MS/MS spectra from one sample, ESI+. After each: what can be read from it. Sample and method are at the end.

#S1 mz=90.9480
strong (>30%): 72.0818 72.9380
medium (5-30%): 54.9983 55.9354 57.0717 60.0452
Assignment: Precursor loses H2O to 72.9380. RT 0.8 min. CE 30.

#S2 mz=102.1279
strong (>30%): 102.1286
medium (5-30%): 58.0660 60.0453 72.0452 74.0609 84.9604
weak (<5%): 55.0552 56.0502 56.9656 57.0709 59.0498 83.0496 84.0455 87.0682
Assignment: Composition C6H16N+; not identified further. This scan alone may not settle the call. RT 0.8 min. CE 30.

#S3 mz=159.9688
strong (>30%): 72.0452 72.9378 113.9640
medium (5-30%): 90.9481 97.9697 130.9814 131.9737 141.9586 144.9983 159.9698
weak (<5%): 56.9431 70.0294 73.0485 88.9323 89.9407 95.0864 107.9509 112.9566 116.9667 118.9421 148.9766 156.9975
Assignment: Likely inorganic or metal-containing ion. This scan alone may not settle the call. RT 0.8 min. CE 30.

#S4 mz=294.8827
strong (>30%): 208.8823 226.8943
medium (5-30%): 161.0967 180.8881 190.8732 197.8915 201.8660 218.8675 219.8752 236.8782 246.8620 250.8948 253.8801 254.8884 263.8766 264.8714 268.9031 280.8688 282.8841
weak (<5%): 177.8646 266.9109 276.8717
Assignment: Likely inorganic or metal-containing ion. RT 0.8 min. CE 30.

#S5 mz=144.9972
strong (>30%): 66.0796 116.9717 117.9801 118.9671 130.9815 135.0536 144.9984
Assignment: Likely inorganic or metal-containing ion. RT 0.9 min. CE 30.

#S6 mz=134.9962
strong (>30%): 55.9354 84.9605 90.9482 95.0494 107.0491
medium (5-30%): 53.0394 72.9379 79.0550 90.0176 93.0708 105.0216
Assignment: Likely inorganic or metal-containing ion. This scan alone may not settle the call. RT 0.9 min. CE 30.

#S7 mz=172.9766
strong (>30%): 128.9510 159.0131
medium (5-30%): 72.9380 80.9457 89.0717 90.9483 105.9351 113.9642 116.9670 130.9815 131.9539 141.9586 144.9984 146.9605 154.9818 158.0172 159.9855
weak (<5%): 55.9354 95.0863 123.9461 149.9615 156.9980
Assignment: Likely inorganic or metal-containing ion. RT 0.9 min. CE 30.

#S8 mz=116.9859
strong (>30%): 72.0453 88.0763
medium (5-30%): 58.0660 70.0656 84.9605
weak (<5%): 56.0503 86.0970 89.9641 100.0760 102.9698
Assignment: Likely inorganic or metal-containing ion. This scan alone may not settle the call. The spectrum may be mixed. RT 0.9 min. CE 30.

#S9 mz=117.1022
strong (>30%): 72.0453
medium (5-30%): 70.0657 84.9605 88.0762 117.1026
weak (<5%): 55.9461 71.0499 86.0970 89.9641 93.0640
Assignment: Ion C5H13N2O+, likely [M+H]+ of C5H12N2O; structure open. RT 0.9 min. CE 30.
Possible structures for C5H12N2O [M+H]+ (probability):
  Tetramethylurea, CN(C)C(=O)N(C)C, p=33%
  3-amino-N,N-dimethylpropanamide, CN(C)C(=O)CCN, p=3%
  something else, p=64%
Fragment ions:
  117.1026 C5H13N2O+ (precursor)
  88.0762 C4H10NO+ loss of CH3N
  72.0453 C3H6NO+ loss of C2H7N
  70.0657 C4H8N+ loss of CH5NO

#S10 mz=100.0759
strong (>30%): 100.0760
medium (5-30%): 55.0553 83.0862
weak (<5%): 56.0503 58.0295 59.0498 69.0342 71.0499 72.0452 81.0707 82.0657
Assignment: Ion formula probably C5H10NO+. RT 0.9 min. CE 30.
Fragment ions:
  100.0760 C5H10NO+ (precursor)
  82.0657 C5H8N+ loss of H2O
  72.0452 C3H6NO+ loss of C2H4
  71.0499 C4H7O+ loss of CH3N
  69.0342 C4H5O+ loss of CH5N
  59.0498 C3H7O+ loss of C2H3N
  58.0295 C2H4NO+ loss of C3H6
  56.0503 C3H6N+ loss of C2H4O
  55.0553 C4H7+ loss of CH3NO

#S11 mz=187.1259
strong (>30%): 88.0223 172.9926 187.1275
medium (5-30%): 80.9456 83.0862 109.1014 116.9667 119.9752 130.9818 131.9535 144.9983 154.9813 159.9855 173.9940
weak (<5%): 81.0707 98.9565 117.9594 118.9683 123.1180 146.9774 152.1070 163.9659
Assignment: Ion C9H19N2S+, likely [M+H]+ of C9H18N2S; structure open. Much of the strong signal is not assigned to this ion. The spectrum may be mixed. RT 0.9 min. CE 30.

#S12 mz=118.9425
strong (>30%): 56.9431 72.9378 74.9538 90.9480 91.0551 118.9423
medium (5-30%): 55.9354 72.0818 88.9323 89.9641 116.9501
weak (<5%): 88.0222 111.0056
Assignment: Likely iron adduct ion: FeCH3O3+. RT 0.9 min. CE 30.

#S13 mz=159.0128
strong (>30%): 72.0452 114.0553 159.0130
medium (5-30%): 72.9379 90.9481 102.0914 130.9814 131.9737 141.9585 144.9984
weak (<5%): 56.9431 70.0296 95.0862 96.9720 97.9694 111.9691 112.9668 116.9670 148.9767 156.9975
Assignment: Likely inorganic or metal-containing ion. This scan alone may not settle the call. RT 0.9 min. CE 30.

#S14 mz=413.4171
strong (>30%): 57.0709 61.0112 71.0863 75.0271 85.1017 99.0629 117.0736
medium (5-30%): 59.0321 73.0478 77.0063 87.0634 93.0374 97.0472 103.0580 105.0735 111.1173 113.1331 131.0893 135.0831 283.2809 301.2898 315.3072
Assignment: Small ions: 113.1331 C8H17+, 111.1173 C8H15+, 85.1017 C6H13+, 71.0863 C5H11+. RT 0.9 min. CE 30.

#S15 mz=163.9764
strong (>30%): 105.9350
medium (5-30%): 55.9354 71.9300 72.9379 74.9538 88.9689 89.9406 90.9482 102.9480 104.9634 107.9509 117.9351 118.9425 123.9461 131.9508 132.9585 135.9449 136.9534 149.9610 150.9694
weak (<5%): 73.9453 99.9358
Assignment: Likely inorganic or metal-containing ion. RT 0.9 min. CE 30.

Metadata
Organism: Homo sapiens
Acquired on: Agilent 6545 QTOF
Extract: 80% methanol
Strain: MDA-MB-231
Genotype: KDM2B knockdown (shKDM2B)
Material: breast cancer cells
This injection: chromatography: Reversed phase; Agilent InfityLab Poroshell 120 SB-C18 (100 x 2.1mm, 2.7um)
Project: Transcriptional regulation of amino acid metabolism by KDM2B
